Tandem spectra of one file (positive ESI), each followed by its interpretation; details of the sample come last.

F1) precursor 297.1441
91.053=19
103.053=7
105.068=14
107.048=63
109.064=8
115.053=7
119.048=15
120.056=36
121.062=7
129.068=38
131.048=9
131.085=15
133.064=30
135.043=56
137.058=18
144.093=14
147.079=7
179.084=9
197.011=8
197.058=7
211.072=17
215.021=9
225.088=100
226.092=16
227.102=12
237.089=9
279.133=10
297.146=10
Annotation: Mass differences fit H2O to 279.133. Formula candidates: C14H21N2O5+ (score 0.62, explains 87%). If right, neutral C14H20N2O5, [M+H]+. Under C14H21N2O5+: assigned ions: 279.133 C14H19N2O4+, 237.089 C11H13N2O4+, 227.102 C10H15N2O4+, 225.088 C10H13N2O4+, 211.072 C9H11N2O4+, 197.058 C8H9N2O4+, 179.084 C9H11N2O2+, 147.079 C5H11N2O3+, 137.058 C3H9N2O4+, 135.043 C8H7O2+, 131.085 C10H11+, 131.048 C9H7O+, 129.068 C5H9N2O2+, 119.048 C3H7N2O3+, 115.053 C4H7N2O2+, 109.064 C7H9O+, 107.048 C7H7O+, 105.068 C3H9N2O2+, 103.053 C8H7+, 91.053 C7H7+. It comes off at 4.1 min.

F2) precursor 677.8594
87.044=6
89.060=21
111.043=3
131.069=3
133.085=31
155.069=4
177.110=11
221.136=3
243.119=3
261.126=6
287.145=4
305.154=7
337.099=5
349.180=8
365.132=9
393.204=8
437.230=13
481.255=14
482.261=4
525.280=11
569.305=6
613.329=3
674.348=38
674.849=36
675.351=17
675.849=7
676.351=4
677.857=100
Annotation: By mass alone: 89.060 C4H9O2+, 87.044 C4H7O2+. It comes off at 3.9 min.

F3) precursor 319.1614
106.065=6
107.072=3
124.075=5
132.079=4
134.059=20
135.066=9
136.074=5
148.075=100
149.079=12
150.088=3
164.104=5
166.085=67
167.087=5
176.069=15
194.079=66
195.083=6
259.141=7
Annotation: Formula candidates: C12H23N4O6+ (score 0.34, explains 93%). It comes off at 3.8 min.

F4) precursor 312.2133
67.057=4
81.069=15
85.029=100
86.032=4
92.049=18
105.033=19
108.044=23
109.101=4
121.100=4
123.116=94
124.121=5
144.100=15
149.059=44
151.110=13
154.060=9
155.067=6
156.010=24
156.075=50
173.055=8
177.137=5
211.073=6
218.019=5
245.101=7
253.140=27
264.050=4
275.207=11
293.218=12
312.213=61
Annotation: Mass differences fit C3H9N to 253.140. It comes off at 3.9 min.

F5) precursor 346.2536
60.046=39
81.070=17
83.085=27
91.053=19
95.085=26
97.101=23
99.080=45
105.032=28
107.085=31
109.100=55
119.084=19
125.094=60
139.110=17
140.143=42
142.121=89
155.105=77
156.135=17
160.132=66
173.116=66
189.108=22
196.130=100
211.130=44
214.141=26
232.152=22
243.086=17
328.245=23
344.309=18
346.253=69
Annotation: Mass differences fit H2O to 328.245. By mass alone: 140.143 C9H18N+, 97.101 C7H13+, 83.085 C6H11+, 60.046 C2H6NO+. It comes off at 4.0 min.

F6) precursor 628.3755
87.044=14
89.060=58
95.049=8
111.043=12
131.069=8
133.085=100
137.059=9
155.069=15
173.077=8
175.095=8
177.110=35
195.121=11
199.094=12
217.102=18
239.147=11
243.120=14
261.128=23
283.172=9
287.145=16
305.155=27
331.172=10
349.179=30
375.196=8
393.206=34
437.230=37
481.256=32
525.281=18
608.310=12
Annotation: By mass alone: 89.060 C4H9O2+, 87.044 C4H7O2+. It comes off at 3.8 min.

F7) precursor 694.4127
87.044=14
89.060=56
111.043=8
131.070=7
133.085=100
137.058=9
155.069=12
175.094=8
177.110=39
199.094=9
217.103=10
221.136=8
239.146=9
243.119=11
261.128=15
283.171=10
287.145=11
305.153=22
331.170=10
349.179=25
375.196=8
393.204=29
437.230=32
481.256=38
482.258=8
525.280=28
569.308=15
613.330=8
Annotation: By mass alone: 89.060 C4H9O2+, 87.044 C4H7O2+. It comes off at 3.9 min.

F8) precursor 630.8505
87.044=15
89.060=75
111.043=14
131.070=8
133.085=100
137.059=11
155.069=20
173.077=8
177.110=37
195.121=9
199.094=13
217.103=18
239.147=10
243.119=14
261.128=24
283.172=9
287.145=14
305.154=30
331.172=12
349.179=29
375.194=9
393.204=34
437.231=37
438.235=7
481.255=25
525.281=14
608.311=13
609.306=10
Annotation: By mass alone: 89.060 C4H9O2+, 87.044 C4H7O2+. It comes off at 3.8 min.

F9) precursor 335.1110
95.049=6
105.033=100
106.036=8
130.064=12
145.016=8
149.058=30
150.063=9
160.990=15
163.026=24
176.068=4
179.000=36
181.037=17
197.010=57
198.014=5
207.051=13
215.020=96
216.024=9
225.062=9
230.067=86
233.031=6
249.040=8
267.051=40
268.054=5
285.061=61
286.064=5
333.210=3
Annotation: Reads as metal adduct ion. It comes off at 3.7 min.

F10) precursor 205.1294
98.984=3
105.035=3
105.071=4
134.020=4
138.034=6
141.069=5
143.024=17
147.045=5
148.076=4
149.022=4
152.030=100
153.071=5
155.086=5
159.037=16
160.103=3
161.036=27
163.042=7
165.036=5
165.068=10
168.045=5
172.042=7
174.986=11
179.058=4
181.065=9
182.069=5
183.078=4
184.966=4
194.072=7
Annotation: Best ion formula, uncertain: C10H18N2NaO+. Another ion of the same compound would help confirm this. Much of the strong signal is not assigned to this ion. It comes off at 3.6 min.

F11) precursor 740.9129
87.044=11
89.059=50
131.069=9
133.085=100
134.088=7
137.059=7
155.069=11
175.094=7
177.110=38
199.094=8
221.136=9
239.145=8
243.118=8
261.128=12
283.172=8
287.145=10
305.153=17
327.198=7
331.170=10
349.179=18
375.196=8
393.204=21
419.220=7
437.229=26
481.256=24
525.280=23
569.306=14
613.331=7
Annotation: By mass alone: 89.059 C4H9O2+, 87.044 C4H7O2+. It comes off at 4.0 min.

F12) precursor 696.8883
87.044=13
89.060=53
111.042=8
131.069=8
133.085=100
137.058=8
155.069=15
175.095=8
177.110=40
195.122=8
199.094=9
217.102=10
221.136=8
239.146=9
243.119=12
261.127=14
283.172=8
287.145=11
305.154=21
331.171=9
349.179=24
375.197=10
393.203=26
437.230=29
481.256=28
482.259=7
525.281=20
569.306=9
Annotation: By mass alone: 89.060 C4H9O2+, 87.044 C4H7O2+. It comes off at 3.9 min.

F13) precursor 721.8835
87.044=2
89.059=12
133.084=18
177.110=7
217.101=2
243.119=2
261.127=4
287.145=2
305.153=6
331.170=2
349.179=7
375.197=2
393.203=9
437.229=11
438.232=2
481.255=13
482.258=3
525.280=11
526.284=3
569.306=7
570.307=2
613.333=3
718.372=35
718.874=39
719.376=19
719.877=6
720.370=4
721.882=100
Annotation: By mass alone: 89.059 C4H9O2+, 87.044 C4H7O2+. It comes off at 4.0 min.

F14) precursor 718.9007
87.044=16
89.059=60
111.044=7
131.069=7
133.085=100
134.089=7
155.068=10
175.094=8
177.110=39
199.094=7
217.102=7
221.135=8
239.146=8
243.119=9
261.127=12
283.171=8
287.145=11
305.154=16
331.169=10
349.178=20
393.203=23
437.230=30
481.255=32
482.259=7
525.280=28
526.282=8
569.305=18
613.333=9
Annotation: By mass alone: 89.059 C4H9O2+, 87.044 C4H7O2+. It comes off at 4.0 min.

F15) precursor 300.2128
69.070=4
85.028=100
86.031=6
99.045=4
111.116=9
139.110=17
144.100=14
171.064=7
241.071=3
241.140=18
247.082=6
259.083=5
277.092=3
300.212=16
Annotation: Mass differences fit C3H9N to 241.140. By mass alone: 111.116 C8H15+. It comes off at 4.0 min.

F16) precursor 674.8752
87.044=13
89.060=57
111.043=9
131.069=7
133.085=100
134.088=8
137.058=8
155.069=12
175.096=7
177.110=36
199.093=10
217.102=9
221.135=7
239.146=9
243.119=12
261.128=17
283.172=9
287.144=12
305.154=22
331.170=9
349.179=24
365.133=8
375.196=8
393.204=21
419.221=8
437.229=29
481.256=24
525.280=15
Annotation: By mass alone: 89.060 C4H9O2+, 87.044 C4H7O2+. It comes off at 3.9 min.

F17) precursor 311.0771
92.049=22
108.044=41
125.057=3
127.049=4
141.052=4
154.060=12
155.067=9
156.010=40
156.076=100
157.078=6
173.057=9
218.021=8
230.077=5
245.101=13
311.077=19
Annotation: [M+H]+ of C12H14N4O4S, probably Sulfadimethoxine, COc1cc(NS(=O)(=O)c2ccc(N)cc2)nc(OC)n1. It comes off at 3.8 min.

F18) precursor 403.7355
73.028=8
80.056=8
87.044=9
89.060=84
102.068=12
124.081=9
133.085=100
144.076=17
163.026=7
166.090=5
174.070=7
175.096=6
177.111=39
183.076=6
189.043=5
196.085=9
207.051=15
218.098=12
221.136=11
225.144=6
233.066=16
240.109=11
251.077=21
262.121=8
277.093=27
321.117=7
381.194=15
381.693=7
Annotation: By mass alone: 144.076 C5H10N3O2+, 89.060 C4H9O2+, 87.044 C4H7O2+, 73.028 C3H5O2+. It comes off at 3.6 min.

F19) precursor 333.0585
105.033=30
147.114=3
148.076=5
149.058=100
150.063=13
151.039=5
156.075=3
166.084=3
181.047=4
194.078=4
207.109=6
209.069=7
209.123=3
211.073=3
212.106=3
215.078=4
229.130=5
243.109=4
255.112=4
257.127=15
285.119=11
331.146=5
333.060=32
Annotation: Formula candidates: C10H14N4O7P+ (score 0.17, explains 65%). It comes off at 3.9 min.

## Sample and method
Organism: Homo sapiens
MS platform: impact
Preparation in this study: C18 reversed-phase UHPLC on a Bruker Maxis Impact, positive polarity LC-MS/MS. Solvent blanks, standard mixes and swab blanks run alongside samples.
Run details: method: C18 RP-UHPLC, positive mode, Bruker Maxis Impact; material: Stool
Project: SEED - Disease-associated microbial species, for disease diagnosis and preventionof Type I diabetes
